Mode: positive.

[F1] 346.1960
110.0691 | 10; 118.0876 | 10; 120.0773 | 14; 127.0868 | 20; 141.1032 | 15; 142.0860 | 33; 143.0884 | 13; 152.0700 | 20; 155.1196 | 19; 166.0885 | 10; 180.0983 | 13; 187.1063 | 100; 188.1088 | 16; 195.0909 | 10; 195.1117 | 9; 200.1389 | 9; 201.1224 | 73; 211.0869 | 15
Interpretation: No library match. Formula candidates: C15H28N3O6+ (55% of fragment height). Low-mass fragments fit 142.0860 C7H12NO2+, 127.0868 C6H11N2O+. Elutes at 2.7 min.

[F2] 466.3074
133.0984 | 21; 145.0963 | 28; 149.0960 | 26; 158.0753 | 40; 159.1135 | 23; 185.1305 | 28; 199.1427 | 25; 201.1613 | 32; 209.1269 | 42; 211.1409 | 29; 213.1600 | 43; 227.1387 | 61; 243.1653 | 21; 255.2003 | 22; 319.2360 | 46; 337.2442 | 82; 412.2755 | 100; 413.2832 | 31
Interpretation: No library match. No formula scored well. Precursor loses 3 H2O to 412.2755. Low-mass fragments fit 149.0960 C10H13O+, 145.0963 C6H13N2O2+. Elutes at 5.5 min.

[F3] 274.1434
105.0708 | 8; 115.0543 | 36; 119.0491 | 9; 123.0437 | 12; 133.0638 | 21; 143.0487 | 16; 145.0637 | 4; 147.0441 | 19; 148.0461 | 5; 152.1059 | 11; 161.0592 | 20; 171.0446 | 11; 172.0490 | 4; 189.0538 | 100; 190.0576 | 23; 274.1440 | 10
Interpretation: Tentatively O=C(C=CC=Cc1ccc(O)c(O)c1)N1CCCCC1 (C16H19NO3, [M+H]+). (p = 0.64). Elutes at 5.6 min.
Chance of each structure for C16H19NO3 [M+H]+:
- O=C(C=CC=Cc1ccc(O)c(O)c1)N1CCCCC1 (0.64)
- O=C(C=CC=Cc1cccc(O)c1O)N1CCCCC1 (in silico) (0.03)
- not listed (0.33)
Assigned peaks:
- 115.0543 C9H7+ loss of C7H13NO3
- 119.0491 C8H7O+ loss of C8H13NO2
- 123.0437 C7H7O2+ loss of C9H13NO
- 133.0638 C9H9O+ loss of C7H11NO2
- 143.0487 C10H7O+ loss of C6H13NO2
- 145.0637 C10H9O+ loss of C6H11NO2
- 147.0441 C9H7O2+ loss of C7H13NO
- 152.1059 C9H14NO+ loss of C7H6O2
- 161.0592 C10H9O2+ loss of C6H11NO
- 189.0538 C11H9O3+ loss of C5H11N
- 274.1440 C16H20NO3+ (precursor)

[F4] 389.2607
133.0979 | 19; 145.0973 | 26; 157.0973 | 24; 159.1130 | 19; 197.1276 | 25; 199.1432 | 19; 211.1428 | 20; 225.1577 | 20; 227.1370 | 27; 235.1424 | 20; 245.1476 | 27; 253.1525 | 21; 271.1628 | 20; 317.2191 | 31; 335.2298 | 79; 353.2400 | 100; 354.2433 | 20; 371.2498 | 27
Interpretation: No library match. No formula scored well. Precursor loses H2O to 371.2498, 2 H2O to 353.2400, 3 H2O to 335.2298. Elutes at 6.5 min.

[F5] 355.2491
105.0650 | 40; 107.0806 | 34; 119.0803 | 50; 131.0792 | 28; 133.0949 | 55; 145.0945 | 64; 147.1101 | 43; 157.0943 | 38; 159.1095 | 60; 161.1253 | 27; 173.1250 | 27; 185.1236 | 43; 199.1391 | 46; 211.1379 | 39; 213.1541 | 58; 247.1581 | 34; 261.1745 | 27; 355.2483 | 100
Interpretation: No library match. No formula scored well. Low-mass fragments fit 119.0803 C4H11N2O2+, 107.0806 C3H11N2O2+, 105.0650 C3H9N2O2+. Elutes at 7.1 min.

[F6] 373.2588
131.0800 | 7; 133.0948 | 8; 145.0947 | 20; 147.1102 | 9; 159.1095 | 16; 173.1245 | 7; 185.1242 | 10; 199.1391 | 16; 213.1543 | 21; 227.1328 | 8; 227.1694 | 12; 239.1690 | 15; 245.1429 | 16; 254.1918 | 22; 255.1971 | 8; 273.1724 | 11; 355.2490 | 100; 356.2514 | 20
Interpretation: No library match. Formula candidates: C21H33N4O2+ (28% of fragment height). Precursor loses H2O to 355.2490. Low-mass fragments fit 131.0800 C5H11N2O2+. Elutes at 7.1 min.

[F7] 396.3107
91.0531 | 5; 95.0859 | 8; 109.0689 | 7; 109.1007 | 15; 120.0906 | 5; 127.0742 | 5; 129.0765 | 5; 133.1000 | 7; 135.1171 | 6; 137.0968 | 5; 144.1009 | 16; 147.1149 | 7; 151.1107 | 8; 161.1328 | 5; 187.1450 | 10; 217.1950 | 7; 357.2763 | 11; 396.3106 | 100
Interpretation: The ion is C23H42NO4+. Elutes at 8.4 min.

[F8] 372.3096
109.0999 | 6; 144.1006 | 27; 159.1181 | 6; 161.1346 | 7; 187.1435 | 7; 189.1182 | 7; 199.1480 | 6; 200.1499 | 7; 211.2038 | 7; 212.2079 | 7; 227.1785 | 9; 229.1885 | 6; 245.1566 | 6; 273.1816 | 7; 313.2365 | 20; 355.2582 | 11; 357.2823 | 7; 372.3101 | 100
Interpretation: Ion formula probably C21H42NO4+. Elutes at 8.6 min.

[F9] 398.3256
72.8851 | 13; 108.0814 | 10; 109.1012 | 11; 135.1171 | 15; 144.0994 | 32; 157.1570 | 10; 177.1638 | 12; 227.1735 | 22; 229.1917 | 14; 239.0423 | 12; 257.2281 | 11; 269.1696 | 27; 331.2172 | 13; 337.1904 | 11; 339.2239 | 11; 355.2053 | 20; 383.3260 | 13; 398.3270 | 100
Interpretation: Ion formula probably C23H44NO4+. Some main peaks are unassigned, so the spectrum may be mixed. Elutes at 8.9 min.

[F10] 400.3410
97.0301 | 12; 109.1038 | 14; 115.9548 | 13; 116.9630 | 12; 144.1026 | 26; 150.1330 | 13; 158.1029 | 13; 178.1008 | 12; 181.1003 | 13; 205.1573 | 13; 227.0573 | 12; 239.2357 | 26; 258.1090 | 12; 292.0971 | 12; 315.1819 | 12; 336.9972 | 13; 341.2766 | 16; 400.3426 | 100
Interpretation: Ion formula probably C23H46NO4+. Some main peaks are unassigned, so the spectrum may be mixed. Elutes at 9.5 min.

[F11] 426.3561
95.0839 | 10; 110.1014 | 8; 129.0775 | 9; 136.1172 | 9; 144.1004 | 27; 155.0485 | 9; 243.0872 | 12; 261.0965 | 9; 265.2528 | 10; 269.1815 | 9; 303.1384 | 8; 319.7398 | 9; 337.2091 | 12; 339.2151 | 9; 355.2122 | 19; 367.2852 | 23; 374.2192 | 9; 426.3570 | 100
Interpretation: Ion formula probably C25H48NO4+. Elutes at 9.8 min.

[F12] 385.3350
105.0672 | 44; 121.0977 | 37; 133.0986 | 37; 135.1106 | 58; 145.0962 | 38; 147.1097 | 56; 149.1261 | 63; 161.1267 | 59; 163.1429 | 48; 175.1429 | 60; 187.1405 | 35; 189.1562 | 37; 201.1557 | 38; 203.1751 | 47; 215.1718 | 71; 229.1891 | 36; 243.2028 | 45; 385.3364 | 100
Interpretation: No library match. No formula scored well. Low-mass fragments fit 163.1429 C7H19N2O2+, 145.0962 C6H13N2O2+. Elutes at 10.2 min.

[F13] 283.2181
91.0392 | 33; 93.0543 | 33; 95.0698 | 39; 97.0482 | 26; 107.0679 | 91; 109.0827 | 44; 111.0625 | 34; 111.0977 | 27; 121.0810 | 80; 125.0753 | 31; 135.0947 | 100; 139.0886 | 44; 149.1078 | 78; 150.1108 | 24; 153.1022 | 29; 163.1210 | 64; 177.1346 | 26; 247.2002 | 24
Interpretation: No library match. No formula scored well. Elutes at 10.3 min.

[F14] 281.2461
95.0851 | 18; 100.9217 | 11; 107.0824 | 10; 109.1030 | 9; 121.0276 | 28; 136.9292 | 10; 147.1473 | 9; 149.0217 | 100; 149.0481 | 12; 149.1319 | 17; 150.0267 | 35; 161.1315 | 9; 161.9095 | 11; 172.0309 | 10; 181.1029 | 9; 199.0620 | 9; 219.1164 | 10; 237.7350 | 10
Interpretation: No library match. No formula scored well. Low-mass fragments fit 149.1319 C11H17+, 95.0851 C7H11+. Elutes at 10.6 min.

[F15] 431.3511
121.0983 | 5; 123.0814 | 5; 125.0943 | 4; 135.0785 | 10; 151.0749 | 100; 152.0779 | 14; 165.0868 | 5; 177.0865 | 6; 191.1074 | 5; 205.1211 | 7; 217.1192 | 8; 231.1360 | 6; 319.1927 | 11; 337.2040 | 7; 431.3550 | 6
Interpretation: Ion formula probably C28H47O3+. This scan alone may not settle the call. (p = 0.78). Elutes at 10.8 min.
Assigned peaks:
- 151.0749 C9H11O2+
- 205.1211 C13H17O2+
- 231.1360 C15H19O2+
- 431.3550 C28H47O3+ (precursor)

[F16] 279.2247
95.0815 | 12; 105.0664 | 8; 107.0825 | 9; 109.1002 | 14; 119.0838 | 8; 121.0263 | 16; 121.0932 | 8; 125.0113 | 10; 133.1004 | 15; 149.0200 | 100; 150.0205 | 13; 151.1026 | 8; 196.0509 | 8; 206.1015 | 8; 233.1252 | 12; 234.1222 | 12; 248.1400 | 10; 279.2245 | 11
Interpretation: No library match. No formula scored well. Elutes at 11.1 min.

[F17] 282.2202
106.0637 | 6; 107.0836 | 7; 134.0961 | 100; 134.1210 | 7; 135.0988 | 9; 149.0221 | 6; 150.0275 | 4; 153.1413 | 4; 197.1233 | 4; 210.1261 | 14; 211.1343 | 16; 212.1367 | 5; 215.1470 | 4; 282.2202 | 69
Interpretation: [M+H]+ of C20H27N; probably DBDPA, CC(C)(C)c1ccc(Nc2ccc(C(C)(C)C)cc2)cc1 or a near isomer. Class: Benzene and substituted derivatives. (p = 0.76). Elutes at 12.2 min.
Chance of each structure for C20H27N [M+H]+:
- DBDPA, CC(C)(C)c1ccc(Nc2ccc(C(C)(C)C)cc2)cc1 (0.48)
- N-phenyl-4-(2,4,4-trimethylpentan-2-yl)aniline, CC(C)(C)CC(C)(C)c1ccc(Nc2ccccc2)cc1 (0.17)
- not listed (0.35)
Assigned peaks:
- 106.0637 C7H8N+ loss of C13H20
- 134.0961 C9H12N+ loss of C11H16
- 210.1261 C15H16N+ loss of C5H12
- 211.1343 C15H17N+•
- 282.2202 C20H28N+ (precursor)

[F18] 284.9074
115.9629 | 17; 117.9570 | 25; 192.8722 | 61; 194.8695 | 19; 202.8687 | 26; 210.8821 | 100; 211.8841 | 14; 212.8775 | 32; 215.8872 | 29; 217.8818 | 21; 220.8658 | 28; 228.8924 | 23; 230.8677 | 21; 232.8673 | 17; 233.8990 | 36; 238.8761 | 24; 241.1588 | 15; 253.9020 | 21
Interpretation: Reads as inorganic or metal-containing ion. (p = 0.80). Elutes at 15.5 min.

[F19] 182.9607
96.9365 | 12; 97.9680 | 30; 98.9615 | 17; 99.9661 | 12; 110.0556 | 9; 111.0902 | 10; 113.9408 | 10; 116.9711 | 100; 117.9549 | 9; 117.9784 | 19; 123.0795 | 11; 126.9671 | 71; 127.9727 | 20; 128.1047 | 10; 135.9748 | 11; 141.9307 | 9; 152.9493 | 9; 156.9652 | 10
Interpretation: Reads as inorganic or metal-containing ion. (p = 0.80). Elutes at 16.3 min.

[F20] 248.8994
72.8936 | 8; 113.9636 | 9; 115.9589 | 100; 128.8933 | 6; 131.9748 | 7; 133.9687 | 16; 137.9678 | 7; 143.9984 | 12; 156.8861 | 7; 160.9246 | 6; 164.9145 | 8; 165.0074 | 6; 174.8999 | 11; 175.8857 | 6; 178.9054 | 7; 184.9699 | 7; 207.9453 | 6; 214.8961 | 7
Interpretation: Reads as inorganic or metal-containing ion. (p = 0.80). Elutes at 16.6 min.

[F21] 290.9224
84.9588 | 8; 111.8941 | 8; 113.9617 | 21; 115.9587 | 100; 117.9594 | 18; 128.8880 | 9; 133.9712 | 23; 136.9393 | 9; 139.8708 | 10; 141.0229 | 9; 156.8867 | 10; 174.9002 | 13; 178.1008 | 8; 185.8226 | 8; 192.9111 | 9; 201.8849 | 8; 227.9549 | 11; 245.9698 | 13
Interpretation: Reads as inorganic or metal-containing ion. (p = 0.80). Elutes at 16.8 min.

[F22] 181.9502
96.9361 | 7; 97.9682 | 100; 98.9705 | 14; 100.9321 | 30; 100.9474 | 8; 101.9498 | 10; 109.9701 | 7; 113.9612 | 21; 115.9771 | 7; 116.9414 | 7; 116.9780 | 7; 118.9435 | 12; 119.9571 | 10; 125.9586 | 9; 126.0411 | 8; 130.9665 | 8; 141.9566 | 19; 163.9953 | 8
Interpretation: Reads as inorganic or metal-containing ion. This scan alone may not settle the call. (p = 0.78). Elutes at 16.9 min.

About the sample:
Species: Homo sapiens
Mass spectrometer: maXis
Preparation in this study: C18 reversed-phase LC-MS/MS, positive polarity, maXis instrument.
This injection: material: stool; method: C18 LC-MS/MS, positive mode, maXis; clinical group: inflammatory bowel disease
Dataset: IBD Biobank Stool Samples - C18-LC-MS/MS Positive Polarity
